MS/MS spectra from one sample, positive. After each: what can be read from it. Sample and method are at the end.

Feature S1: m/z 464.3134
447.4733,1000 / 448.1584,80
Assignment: The ion is C23H47NO6P+. This scan alone may not settle the call. Much of the strong signal is not assigned to this ion. Observed at 23.2 min.

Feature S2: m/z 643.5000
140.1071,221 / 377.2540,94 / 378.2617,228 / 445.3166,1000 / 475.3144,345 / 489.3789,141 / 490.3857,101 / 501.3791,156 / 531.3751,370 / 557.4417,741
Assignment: Likely inorganic or metal-containing ion. This scan alone may not settle the call. (p = 0.78). Observed at 23.4 min.

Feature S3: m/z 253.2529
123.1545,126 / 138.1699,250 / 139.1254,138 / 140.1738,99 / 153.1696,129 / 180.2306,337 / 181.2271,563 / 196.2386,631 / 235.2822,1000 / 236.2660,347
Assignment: Not annotated. Observed at 23.4 min.

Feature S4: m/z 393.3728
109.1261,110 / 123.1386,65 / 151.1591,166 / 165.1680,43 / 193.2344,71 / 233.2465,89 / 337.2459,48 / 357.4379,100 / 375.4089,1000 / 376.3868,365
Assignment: Best ion formula, uncertain: C26H49O2+. This scan alone may not settle the call. Much of the strong signal is not assigned to this ion. Observed at 23.4 min.

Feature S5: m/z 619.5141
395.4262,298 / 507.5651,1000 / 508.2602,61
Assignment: Likely inorganic or metal-containing ion. This scan alone may not settle the call. (p = 0.78). Observed at 23.4 min.

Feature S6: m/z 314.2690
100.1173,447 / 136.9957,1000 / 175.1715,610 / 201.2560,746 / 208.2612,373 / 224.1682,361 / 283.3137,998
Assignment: Best ion formula, uncertain: C18H36NO3+. Much of the strong signal is not assigned to this ion. Observed at 23.5 min.

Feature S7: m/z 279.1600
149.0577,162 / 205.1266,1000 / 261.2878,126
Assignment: Best ion formula, uncertain: C16H23O4+. This scan alone may not settle the call. Much of the strong signal is not assigned to this ion. Observed at 23.5 min.

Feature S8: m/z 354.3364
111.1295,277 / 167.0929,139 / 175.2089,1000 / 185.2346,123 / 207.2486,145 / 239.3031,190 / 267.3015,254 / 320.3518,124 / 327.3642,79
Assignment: The ion is C22H44NO2+. This scan alone may not settle the call. Much of the strong signal is not assigned to this ion. Observed at 23.7 min.

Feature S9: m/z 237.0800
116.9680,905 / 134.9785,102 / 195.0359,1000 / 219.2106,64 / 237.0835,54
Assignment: Reads as calcium adduct ion (CaC8H21O3S+). (p = 0.93). Observed at 23.7 min.

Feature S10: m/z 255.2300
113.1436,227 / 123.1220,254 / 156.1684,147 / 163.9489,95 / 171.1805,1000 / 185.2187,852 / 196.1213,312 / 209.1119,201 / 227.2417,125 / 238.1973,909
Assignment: Best ion formula, uncertain: C16H31O2+. This scan alone may not settle the call. Much of the strong signal is not assigned to this ion. Observed at 23.7 min.

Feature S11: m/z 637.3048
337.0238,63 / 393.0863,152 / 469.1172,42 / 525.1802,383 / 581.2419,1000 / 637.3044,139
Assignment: Best ion formula, uncertain: C33H51O8P2+. This ion alone may not settle the call. (p = 0.65). Observed at 23.8 min.
Annotated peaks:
637.3044 C33H51O8P2+ precursor
581.2419 C29H43O8P2+ (C4H8 lost)
525.1802 C25H35O8P2+ (C8H16 lost)
469.1172 C21H27O8P2+ (C12H24 lost)
393.0863 C15H23O8P2+

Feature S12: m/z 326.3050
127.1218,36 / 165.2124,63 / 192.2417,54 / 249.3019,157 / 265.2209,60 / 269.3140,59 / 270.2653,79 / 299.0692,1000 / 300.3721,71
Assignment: The ion is C20H40NO2+. Much of the strong signal is not assigned to this ion. Observed at 23.8 min.

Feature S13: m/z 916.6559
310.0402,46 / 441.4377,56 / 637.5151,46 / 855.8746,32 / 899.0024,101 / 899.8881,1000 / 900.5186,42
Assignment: Best ion formula, uncertain: C46H94NO16+. This scan alone may not settle the call. Much of the strong signal is not assigned to this ion. Observed at 23.8 min.

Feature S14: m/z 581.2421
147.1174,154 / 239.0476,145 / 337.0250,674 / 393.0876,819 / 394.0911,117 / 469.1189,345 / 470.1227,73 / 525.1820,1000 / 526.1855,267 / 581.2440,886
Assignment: Neutral losses: C4H8 to 525.1820. Small ions: 147.1174 C11H15+. Observed at 23.8 min.

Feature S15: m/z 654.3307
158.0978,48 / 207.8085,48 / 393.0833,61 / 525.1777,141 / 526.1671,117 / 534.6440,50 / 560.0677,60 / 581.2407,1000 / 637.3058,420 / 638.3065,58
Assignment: Best ion formula, uncertain: C33H54NO8P2+. (p = 0.58). Observed at 23.9 min.
Annotated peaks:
637.3058 C33H51O8P2+ (NH3 lost)
581.2407 C29H43O8P2+ (C4H11N lost)
525.1777 C25H35O8P2+ (C8H19N lost)
393.0833 C15H23O8P2+
Structure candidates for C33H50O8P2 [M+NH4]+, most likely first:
CC(C)(C)c1ccc(OP2(=O)OCC3(CO2)COP(=O)(Oc2ccc(C(C)(C)C)cc2C(C)(C)C)OC3)c(C(C)(C)C)c1: 33%
something else: 67%

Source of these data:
Sample origin: Homo sapiens
Mass spectrometer: LTQ Orbitrap Velos
Method: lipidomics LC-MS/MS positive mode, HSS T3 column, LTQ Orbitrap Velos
Treatment: icMERS-CoV infection
Time: 36 h
Material: primary human airway epithelial cells
Title: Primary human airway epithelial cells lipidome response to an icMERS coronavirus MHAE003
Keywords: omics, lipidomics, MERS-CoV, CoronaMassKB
